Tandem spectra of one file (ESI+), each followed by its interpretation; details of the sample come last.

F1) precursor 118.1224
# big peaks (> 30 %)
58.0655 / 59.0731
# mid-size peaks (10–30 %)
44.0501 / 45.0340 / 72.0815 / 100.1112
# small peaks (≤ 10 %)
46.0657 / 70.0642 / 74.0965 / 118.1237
Likely N,N-Diethylethanolamine, CCN(CC)CCO (C6H15NO, [M+H]+). Estimated probability 0.80.
Assigned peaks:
- m/z 118.1237 C6H16NO+ precursor
- m/z 100.1112 C6H14N+ (H2O lost)
- m/z 74.0965 C4H12N+ (C2H4O lost)
- m/z 72.0815 C4H10N+ (C2H6O lost)
- m/z 58.0655 C3H8N+ (C3H8O lost)
- m/z 46.0657 C2H8N+ (C4H8O lost)
- m/z 45.0340 C2H5O+ (C4H11N lost)
- m/z 44.0501 C2H6N+ (C4H10O lost)
Structure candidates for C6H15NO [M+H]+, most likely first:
- N,N-Diethylethanolamine, CCN(CC)CCO (80%)
- other (20%)

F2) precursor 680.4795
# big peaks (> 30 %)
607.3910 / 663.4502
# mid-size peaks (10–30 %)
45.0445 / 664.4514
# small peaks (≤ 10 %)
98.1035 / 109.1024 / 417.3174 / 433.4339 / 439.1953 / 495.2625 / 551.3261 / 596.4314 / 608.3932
Tentative composition C42H67NO4P+. This spectrum alone may not be enough to confirm it. Estimated probability 0.62.
Assigned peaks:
- m/z 663.4502 C42H64O4P+ (NH3 lost)
- m/z 607.3910 C38H56O4P+ (C4H11N lost)
- m/z 551.3261 C34H48O4P+

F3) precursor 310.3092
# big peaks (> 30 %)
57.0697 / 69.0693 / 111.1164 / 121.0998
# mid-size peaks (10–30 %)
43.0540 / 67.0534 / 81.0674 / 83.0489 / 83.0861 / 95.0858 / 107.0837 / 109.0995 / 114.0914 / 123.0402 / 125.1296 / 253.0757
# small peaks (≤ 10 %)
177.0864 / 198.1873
A weak lead: FA 20:1 amide, C20H39NO, [M+H]+. Estimated probability 0.58.
Assigned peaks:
- m/z 114.0914 C6H12NO+
- m/z 111.1164 C8H15+
- m/z 95.0858 C7H11+
- m/z 83.0861 C6H11+
- m/z 83.0489 C5H7O+
- m/z 69.0693 C5H9+
- m/z 67.0534 C5H7+
- m/z 57.0697 C4H9+
- m/z 43.0540 C3H7+

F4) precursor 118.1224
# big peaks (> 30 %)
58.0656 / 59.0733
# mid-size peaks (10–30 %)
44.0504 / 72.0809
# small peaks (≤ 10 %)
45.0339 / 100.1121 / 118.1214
Likely N,N-Diethylethanolamine, CCN(CC)CCO (C6H15NO, [M+H]+). Class: Organonitrogen compounds. Estimated probability 0.80.
Assigned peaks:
- m/z 118.1214 C6H16NO+ precursor
- m/z 100.1121 C6H14N+ (H2O lost)
- m/z 72.0809 C4H10N+ (C2H6O lost)
- m/z 58.0656 C3H8N+ (C3H8O lost)
- m/z 45.0339 C2H5O+ (C4H11N lost)
- m/z 44.0504 C2H6N+ (C4H10O lost)
Structure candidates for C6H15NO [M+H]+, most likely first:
- N,N-Diethylethanolamine, CCN(CC)CCO (80%)
- other (20%)

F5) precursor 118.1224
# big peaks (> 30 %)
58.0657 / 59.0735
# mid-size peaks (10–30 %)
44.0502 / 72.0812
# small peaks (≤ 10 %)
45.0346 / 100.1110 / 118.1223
Likely N,N-Diethylethanolamine, CCN(CC)CCO (C6H15NO, [M+H]+). Estimated probability 0.80.
Assigned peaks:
- m/z 118.1223 C6H16NO+ precursor
- m/z 100.1110 C6H14N+ (H2O lost)
- m/z 72.0812 C4H10N+ (C2H6O lost)
- m/z 58.0657 C3H8N+ (C3H8O lost)
- m/z 44.0502 C2H6N+ (C4H10O lost)
Structure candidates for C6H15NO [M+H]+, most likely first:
- N,N-Diethylethanolamine, CCN(CC)CCO (80%)
- other (20%)

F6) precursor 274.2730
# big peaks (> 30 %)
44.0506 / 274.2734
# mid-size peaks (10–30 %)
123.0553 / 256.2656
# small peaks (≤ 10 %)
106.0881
Tentative composition C16H36NO2+.

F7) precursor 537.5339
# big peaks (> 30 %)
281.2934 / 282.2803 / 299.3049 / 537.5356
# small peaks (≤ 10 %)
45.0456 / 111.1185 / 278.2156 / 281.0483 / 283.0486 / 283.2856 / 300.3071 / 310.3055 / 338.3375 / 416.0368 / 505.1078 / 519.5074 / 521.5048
[M+H]+ of C34H68N2O2; a weak lead is N-[2-(hexadecanoylamino)ethyl]hexadecanamide, CCCCCCCCCCCCCCCC(=O)NCCNC(=O)CCCCCCCCCCCCCCC or something close to it. Estimated probability 0.64.
Assigned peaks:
- m/z 537.5356 C34H69N2O2+ precursor
- m/z 521.5048 C33H65N2O2+ (CH4 lost)
- m/z 299.3049 C18H39N2O+
- m/z 282.2803 C18H36NO+
- m/z 281.2934 C18H37N2+
Structure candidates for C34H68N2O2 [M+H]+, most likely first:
- N-[2-(hexadecanoylamino)ethyl]hexadecanamide, CCCCCCCCCCCCCCCC(=O)NCCNC(=O)CCCCCCCCCCCCCCC (64%)
- other (36%)

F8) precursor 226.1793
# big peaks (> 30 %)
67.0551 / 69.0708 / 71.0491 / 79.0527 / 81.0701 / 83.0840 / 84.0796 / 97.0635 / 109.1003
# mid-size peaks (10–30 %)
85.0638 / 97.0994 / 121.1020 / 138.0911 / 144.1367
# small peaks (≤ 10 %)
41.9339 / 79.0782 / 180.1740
Tentative composition C13H24NO2+.

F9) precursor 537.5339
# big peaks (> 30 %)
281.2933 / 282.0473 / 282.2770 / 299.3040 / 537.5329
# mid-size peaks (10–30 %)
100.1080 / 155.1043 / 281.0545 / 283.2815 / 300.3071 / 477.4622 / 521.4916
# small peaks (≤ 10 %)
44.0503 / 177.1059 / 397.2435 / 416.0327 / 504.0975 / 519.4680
Tentative composition C34H69N2O2+. This scan alone may not settle the call.

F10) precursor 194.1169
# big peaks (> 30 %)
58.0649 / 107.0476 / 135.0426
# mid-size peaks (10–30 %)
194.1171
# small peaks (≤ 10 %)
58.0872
Tentative composition C11H16NO2+. This spectrum alone may not be enough to confirm it.

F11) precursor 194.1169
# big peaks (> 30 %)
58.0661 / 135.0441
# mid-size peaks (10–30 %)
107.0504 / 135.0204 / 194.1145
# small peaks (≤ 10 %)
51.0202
Ion formula C11H16NO2+; adduct and structure open. This scan alone may not settle the call.

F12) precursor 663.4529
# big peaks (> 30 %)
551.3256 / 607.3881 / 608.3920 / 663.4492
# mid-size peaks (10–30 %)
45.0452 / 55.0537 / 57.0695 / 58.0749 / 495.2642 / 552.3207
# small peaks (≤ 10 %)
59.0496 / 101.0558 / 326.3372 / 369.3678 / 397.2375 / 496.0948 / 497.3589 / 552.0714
Likely Tris(2,4-di-tert-butylphenyl)phosphate, CC(C)(C)c1ccc(OP(=O)(Oc2ccc(C(C)(C)C)cc2C(C)(C)C)Oc2ccc(C(C)(C)C)cc2C(C)(C)C)c(C(C)(C)C)c1 (C42H63O4P, [M+H]+). Estimated probability 0.83.
Assigned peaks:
- m/z 663.4492 C42H64O4P+ precursor
- m/z 607.3881 C38H56O4P+ (C4H8 lost)
- m/z 551.3256 C34H48O4P+
- m/z 495.2642 C30H40O4P+
- m/z 59.0496 C3H7O+
- m/z 57.0695 C4H9+ from *C(C)(C)C
- m/z 55.0537 C4H7+
Structure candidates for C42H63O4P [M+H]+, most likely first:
- Tris(2,4-di-tert-butylphenyl)phosphate, CC(C)(C)c1ccc(OP(=O)(Oc2ccc(C(C)(C)C)cc2C(C)(C)C)Oc2ccc(C(C)(C)C)cc2C(C)(C)C)c(C(C)(C)C)c1 (83%)
- other (17%)

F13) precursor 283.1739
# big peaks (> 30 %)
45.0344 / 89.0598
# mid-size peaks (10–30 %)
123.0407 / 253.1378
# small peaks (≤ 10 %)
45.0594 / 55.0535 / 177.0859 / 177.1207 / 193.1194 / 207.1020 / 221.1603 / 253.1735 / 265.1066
Tentatively Hexaethylene glycol, OCCOCCOCCOCCOCCOCCO (C12H26O7, [M+H]+). This spectrum alone may not be enough to confirm it. Estimated probability 0.57.
Assigned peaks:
- m/z 89.0598 C4H9O2+
- m/z 55.0535 C4H7+
- m/z 45.0344 C2H5O+
Structure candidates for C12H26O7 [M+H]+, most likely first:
- Hexaethylene glycol, OCCOCCOCCOCCOCCOCCO (57%)
- other (43%)

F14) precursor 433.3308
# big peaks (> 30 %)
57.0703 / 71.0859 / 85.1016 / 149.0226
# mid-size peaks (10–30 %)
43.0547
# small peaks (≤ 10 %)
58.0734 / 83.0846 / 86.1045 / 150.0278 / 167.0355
Likely formula C27H44O4 ([M+H]+, ion C27H45O4+). Estimated probability 0.91.
Assigned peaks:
- m/z 149.0226 C8H5O3+
- m/z 85.1016 C6H13+
- m/z 71.0859 C5H11+
- m/z 57.0703 C4H9+
- m/z 43.0547 C3H7+
Structure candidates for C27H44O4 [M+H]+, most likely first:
- CC(C)CCCCCCCOC(=O)c1ccccc1C(=O)OCCCCCCC(C)C (14%)
- 2-O-decyl 1-O-nonyl benzene-1,2-dicarboxylate, CCCCCCCCCCOC(=O)c1ccccc1C(=O)OCCCCCCCCC (9%)
- other (77%)

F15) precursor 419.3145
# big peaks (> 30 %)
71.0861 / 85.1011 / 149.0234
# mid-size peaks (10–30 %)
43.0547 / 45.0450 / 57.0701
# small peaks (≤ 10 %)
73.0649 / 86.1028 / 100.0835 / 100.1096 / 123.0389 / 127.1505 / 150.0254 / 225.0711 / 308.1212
[M+H]+ of C26H42O4; a weak lead is Diisononyl phthalate, CC(C)CCCCCCOC(=O)c1ccccc1C(=O)OCCCCCCC(C)C or something close to it. Class: Benzene and substituted derivatives. Estimated probability 0.67.
Assigned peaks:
- m/z 149.0234 C8H5O3+
- m/z 85.1011 C6H13+
- m/z 73.0649 C4H9O+
- m/z 71.0861 C5H11+
- m/z 57.0701 C4H9+
- m/z 43.0547 C3H7+
Structure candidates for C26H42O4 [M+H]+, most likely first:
- Diisononyl phthalate, CC(C)CCCCCCOC(=O)c1ccccc1C(=O)OCCCCCCC(C)C (67%)
- Bis(3,5,5-trimethylhexyl) phthalate, CC(CCOC(=O)c1ccccc1C(=O)OCCC(C)CC(C)(C)C)CC(C)(C)C (8%)
- other (25%)

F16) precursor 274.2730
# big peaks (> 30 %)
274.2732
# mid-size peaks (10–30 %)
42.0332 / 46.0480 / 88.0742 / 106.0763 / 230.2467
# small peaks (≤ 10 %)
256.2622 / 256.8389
[M+H]+ of C16H35NO2; a weak lead is Lauryldiethanolamine, CCCCCCCCCCCCN(CCO)CCO or something close to it. Estimated probability 0.65.
Assigned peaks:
- m/z 274.2732 C16H36NO2+ precursor
- m/z 256.2622 C16H34NO+ (H2O lost)
- m/z 230.2467 C14H32NO+ (C2H4O lost)
- m/z 42.0332 C2H4N+
Structure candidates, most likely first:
- Lauryldiethanolamine, CCCCCCCCCCCCN(CCO)CCO as [M+H]+ (65%)
- Palmitic acid, CCCCCCCCCCCCCCCC(=O)O as [M+NH4]+ (5%)
- other (30%)

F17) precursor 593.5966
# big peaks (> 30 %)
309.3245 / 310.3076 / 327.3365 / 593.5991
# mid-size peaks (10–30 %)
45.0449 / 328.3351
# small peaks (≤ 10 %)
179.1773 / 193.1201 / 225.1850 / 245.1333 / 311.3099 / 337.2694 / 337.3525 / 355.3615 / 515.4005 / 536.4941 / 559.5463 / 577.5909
Tentative composition C38H77N2O2+. This spectrum alone may not be enough to confirm it. Estimated probability 0.69.
Assigned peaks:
- m/z 593.5991 C38H77N2O2+ precursor
- m/z 327.3365 C20H43N2O+
- m/z 309.3245 C20H41N2+
Structure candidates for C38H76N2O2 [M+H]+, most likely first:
- CCCCCCCCCCCCCCCCCC(=O)NCCNC(=O)CCCCCCCCCCCCCCCCC (45%)
- N-(2-aminoethyl)-N-octadecanoyloctadecanamide, CCCCCCCCCCCCCCCCCC(=O)N(CCN)C(=O)CCCCCCCCCCCCCCCCC (3%)
- other (52%)

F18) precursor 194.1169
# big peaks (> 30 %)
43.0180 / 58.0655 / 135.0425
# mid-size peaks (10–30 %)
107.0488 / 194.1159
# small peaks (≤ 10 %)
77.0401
Ion formula C11H16NO2+; adduct and structure open. Estimated probability 1.00.
Assigned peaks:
- m/z 194.1159 C11H16NO2+ precursor
- m/z 107.0488 C7H7O+ (C4H9NO lost)
- m/z 58.0655 C3H8N+
- m/z 43.0180 C2H3O+

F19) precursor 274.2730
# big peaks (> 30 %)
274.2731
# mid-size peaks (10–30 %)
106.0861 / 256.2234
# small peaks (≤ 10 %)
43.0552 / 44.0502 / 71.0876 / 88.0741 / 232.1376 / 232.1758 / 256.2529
Ion formula C16H36NO2+; adduct and structure open.

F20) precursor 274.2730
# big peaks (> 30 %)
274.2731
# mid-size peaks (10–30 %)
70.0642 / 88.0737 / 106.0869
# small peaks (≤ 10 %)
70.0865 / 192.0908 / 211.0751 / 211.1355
Ion formula C16H36NO2+; adduct and structure open. Estimated probability 1.00.
Assigned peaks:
- m/z 274.2731 C16H36NO2+ precursor
- m/z 106.0869 C4H12NO2+
- m/z 70.0642 C4H8N+
Structure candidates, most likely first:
- Palmitic acid, CCCCCCCCCCCCCCCC(=O)O as [M+NH4]+ (30%)
- Lauryldiethanolamine, CCCCCCCCCCCCN(CCO)CCO as [M+H]+ (15%)
- Methyl pentadecanoate, CCCCCCCCCCCCCCC(=O)OC as [M+NH4]+ (4%)
- other (51%)

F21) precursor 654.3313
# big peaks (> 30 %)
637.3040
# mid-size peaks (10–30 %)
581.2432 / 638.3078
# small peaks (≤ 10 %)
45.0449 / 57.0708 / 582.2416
Tentative composition C33H54NO8P2+. This spectrum alone may not be enough to confirm it. Estimated probability 0.63.
Assigned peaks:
- m/z 637.3040 C33H51O8P2+ (NH3 lost)
- m/z 581.2432 C29H43O8P2+ (C4H11N lost)
Structure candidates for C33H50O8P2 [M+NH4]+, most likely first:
- CC(C)(C)c1ccc(OP2(=O)OCC3(CO2)COP(=O)(Oc2ccc(C(C)(C)C)cc2C(C)(C)C)OC3)c(C(C)(C)C)c1 (30%)
- other (70%)

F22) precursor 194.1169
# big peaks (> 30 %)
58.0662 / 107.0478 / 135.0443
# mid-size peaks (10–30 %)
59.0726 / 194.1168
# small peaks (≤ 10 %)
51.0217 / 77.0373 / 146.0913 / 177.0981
Tentative composition C11H16NO2+. This spectrum alone may not be enough to confirm it.

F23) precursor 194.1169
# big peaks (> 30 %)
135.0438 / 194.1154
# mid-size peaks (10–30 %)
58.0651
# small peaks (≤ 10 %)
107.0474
Tentatively (4-carboxyphenyl)methyl-trimethylazanium, C[N+](C)(C)Cc1ccc(C(=O)O)cc1 (C11H16NO2, [M]+). Estimated probability 0.58.
Assigned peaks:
- m/z 194.1154 C11H16NO2+ precursor
- m/z 135.0438 C8H7O2+ (C3H9N lost)
- m/z 58.0651 C3H8N+
Structure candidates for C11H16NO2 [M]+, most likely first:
- (4-carboxyphenyl)methyl-trimethylazanium, C[N+](C)(C)Cc1ccc(C(=O)O)cc1 (58%)
- (3-carboxyphenyl)methyl-trimethylazanium, C[N+](C)(C)Cc1cccc(C(=O)O)c1 (6%)
- other (36%)

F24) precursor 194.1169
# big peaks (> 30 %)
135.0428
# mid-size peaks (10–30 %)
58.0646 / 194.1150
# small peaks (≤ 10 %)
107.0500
Ion formula C11H16NO2+; adduct and structure open. This scan alone may not settle the call.

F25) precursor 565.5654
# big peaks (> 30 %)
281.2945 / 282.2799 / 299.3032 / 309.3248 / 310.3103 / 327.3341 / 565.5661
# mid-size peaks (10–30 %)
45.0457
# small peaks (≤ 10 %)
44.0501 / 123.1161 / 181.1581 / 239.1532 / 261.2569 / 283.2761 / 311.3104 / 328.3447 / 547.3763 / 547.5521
[M+H]+ of C36H72N2O2; probably N-[2-(hexadecanoylamino)ethyl]octadecanamide, CCCCCCCCCCCCCCCCCC(=O)NCCNC(=O)CCCCCCCCCCCCCCC or a near isomer. Estimated probability 0.71.
Assigned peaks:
- m/z 565.5661 C36H73N2O2+ precursor
- m/z 547.5521 C36H71N2O+ (H2O lost)
- m/z 310.3103 C20H40NO+
- m/z 309.3248 C20H41N2+
- m/z 282.2799 C18H36NO+
- m/z 281.2945 C18H37N2+
- m/z 261.2569 C19H33+
- m/z 181.1581 C12H21O+
- m/z 123.1161 C9H15+
- m/z 44.0501 C2H6N+
Structure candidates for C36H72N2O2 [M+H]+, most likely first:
- N-[2-(hexadecanoylamino)ethyl]octadecanamide, CCCCCCCCCCCCCCCCCC(=O)NCCNC(=O)CCCCCCCCCCCCCCC (71%)
- other (29%)

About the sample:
Species: Homo sapiens
Acquired on: 6545 Q-TOF LC/MS
Dataset: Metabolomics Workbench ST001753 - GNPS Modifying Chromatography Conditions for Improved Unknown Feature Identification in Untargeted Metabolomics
Tags: GNPS
